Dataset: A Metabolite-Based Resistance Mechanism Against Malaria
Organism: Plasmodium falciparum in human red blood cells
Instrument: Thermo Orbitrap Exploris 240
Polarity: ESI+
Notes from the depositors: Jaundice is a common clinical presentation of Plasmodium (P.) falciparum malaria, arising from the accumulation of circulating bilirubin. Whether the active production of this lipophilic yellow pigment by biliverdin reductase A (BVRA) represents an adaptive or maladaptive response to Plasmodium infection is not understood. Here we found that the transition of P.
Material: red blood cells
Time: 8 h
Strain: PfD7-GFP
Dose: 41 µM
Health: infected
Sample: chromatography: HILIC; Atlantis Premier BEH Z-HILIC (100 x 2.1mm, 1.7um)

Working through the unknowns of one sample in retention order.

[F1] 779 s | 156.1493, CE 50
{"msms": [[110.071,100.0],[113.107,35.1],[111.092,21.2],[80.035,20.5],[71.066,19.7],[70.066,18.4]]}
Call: Composition C8H18N3+; not identified further. This scan alone may not settle the call. Much of the strong signal is not assigned to this ion. The spectrum may be mixed.

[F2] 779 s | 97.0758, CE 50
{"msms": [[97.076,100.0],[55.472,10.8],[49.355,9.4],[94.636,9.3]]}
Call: Composition C5H9N2+; not identified further. This scan alone may not settle the call.

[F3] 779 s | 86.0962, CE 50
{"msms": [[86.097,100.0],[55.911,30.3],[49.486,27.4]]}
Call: Composition C5H12N+; not identified further. This scan alone may not settle the call.
